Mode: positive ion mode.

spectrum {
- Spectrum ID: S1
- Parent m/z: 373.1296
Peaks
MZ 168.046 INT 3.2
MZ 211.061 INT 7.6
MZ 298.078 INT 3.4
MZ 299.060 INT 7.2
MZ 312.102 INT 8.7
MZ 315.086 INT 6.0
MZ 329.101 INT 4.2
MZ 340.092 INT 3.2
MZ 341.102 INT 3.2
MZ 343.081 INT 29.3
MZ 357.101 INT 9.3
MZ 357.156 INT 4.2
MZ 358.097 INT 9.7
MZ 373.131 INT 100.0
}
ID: Likely formula C20H20O7 ([M+H]+, ion C20H21O7+). Class: Flavonoids. Observed at 294 s.
Assigned peaks: 211.061: C10H11O5+; 315.086: C17H15O6+ loss of C3H6O; 329.101: C18H17O6+ loss of C2H4O; 341.102: C19H17O6+ loss of CH4O; 343.081: C18H15O7+ loss of C2H6; 373.131: C20H21O7+ precursor

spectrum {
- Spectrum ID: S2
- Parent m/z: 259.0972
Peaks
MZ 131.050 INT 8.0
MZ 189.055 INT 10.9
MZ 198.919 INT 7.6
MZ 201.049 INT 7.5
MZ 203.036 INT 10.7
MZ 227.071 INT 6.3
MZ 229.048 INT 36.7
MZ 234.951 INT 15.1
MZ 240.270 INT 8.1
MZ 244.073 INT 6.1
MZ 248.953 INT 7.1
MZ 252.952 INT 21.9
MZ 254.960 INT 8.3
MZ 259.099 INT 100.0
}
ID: Neutral losses: CH4O to 227.071, C4H8 to 203.036. No formula scored well. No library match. Observed at 294 s.

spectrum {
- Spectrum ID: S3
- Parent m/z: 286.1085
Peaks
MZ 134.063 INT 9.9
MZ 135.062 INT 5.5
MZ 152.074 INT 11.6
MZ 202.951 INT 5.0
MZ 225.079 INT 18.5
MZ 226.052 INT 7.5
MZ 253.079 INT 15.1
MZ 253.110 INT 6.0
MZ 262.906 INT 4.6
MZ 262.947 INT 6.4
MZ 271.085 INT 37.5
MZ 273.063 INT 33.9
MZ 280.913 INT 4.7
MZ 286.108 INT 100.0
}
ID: Likely formula C16H15NO4 ([M+H]+, ion C16H16NO4+). Observed at 295 s.

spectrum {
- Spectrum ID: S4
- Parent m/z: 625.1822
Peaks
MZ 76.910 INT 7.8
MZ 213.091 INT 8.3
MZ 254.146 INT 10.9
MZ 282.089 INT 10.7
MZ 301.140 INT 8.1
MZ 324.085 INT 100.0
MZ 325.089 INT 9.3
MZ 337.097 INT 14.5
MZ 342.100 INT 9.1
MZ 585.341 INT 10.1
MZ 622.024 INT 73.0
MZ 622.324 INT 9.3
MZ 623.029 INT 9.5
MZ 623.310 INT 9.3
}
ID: Composition C32H30N2NaO10+; not identified further. A better scan would help confirm this. Observed at 295 s.
Assigned peaks: 213.091: C14H13O2+

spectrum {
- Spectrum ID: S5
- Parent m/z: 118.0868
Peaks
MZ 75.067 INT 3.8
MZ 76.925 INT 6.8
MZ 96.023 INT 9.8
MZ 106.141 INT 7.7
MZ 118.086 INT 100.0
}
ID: Composition C5H12NO2+; not identified further. A better scan would help confirm this. Observed at 298 s.

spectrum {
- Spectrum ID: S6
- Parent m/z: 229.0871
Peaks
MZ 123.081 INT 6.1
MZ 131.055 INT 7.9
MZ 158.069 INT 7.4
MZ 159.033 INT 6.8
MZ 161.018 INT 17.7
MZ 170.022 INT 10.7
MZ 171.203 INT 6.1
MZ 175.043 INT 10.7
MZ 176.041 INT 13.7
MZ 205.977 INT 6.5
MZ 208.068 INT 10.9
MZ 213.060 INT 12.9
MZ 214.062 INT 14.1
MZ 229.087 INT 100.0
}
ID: Composition C14H13O3+; not identified further. A better scan would help confirm this. Observed at 304 s.

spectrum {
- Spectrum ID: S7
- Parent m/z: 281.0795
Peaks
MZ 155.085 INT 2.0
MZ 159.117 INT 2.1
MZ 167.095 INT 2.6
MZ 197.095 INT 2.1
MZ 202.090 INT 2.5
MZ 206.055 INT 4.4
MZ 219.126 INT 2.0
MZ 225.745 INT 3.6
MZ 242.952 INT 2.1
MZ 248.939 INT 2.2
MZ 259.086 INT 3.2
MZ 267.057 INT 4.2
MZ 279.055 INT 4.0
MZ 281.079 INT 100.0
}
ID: Composition C15H14NaO4+; not identified further. Another ion of the same compound would help confirm this. Observed at 306 s.

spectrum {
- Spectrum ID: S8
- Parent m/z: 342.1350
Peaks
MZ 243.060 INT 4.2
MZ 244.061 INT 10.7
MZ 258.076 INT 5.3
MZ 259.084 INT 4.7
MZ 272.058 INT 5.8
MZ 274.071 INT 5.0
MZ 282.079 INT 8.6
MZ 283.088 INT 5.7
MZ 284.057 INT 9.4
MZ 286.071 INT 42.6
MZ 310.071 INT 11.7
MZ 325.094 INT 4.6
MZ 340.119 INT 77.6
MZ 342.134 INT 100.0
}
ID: Ion formula probably C19H20NO5+. A better scan would help confirm this. Observed at 306 s.

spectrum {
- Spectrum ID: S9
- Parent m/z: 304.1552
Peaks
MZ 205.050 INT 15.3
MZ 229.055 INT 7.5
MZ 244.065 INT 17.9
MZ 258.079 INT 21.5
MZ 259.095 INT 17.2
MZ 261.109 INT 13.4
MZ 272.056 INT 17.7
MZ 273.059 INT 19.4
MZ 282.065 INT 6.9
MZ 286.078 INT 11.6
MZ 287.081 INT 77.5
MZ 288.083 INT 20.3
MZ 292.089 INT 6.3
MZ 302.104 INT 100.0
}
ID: Ion formula probably C17H22NO4+. A better scan would help confirm this. Some main peaks are unassigned, so the spectrum may be mixed. Observed at 306 s.

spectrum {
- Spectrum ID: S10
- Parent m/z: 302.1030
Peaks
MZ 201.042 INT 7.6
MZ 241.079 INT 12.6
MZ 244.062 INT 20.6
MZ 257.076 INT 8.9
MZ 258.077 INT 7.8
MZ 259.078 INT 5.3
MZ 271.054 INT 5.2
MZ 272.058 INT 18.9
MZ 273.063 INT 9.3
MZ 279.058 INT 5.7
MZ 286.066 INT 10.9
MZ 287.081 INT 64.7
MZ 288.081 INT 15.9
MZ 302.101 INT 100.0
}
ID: Composition C16H16NO5+; not identified further. A better scan would help confirm this. Observed at 307 s.

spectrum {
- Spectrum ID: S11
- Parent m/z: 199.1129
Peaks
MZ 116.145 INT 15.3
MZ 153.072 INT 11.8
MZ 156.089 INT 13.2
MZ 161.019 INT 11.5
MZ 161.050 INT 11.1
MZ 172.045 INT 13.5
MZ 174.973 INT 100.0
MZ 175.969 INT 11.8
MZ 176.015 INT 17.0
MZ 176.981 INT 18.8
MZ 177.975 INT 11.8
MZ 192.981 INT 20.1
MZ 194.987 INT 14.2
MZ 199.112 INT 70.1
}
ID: Composition C14H15O+; not identified further. A better scan would help confirm this. Some main peaks are unassigned, so the spectrum may be mixed. Observed at 307 s.

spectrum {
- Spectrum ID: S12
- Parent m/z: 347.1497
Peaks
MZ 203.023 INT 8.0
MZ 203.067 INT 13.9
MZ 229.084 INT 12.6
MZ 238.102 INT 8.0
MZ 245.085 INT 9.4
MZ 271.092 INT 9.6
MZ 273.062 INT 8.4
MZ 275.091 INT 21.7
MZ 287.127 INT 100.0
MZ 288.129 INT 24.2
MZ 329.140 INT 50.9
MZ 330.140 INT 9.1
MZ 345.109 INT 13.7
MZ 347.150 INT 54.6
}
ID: Ion formula probably C19H23O6+. Observed at 311 s.
Assigned peaks: 229.084: C14H13O3+; 275.091: C15H15O5+ loss of C4H8O; 287.127: C17H19O4+ loss of C2H4O2; 329.140: C19H21O5+ loss of H2O; 347.150: C19H23O6+ precursor

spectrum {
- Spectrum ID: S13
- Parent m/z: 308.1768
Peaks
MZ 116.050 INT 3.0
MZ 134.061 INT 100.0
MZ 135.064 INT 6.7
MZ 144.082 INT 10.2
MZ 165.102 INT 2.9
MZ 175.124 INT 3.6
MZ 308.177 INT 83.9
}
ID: Likely Evodiamide, CNc1ccccc1C(=O)N(C)CCc1c[nH]c2ccccc12 (C19H21N3O, [M+H]+). Observed at 312 s.
Chance of each structure for C19H21N3O [M+H]+: 74% Evodiamide, CNc1ccccc1C(=O)N(C)CCc1c[nH]c2ccccc12; 26% not listed
Assigned peaks: 134.061: C8H8NO+ from *C(=O)c1ccccc1NC; 144.082: C10H10N+ from *CCc1c[nH]c2ccccc12; 308.177: C19H22N3O+ precursor

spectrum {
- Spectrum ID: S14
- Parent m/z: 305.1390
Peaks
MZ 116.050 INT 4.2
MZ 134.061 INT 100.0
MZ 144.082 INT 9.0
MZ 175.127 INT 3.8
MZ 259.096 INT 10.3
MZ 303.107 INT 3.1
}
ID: Ion formula probably C17H21O5+. Some main peaks are unassigned, so the spectrum may be mixed. Observed at 312 s.

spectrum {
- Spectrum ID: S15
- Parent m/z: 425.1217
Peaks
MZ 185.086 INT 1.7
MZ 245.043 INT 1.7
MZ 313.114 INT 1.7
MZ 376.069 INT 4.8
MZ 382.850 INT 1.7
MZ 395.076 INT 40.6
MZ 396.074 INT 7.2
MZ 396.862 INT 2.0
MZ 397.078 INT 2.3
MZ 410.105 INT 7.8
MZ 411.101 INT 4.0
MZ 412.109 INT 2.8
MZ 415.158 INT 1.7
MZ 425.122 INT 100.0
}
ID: Likely formula C21H22O8 ([M+Na]+, ion C21H22NaO8+). A better scan would help confirm this. Observed at 314 s.
Assigned peaks: 395.076: C19H16NaO8+ loss of C2H6; 425.122: C21H22NaO8+ precursor

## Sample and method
Source: Citrus sinensis
Instrument: maXis 4G
Preparation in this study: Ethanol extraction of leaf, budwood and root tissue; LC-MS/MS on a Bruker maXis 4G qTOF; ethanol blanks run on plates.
Sample: disease rating: 1; extract: ethanol; genotype: rootstock Swingle; material: Roots; setting: orchard grove; health: Survivor; strain: Hamlin scion
Study: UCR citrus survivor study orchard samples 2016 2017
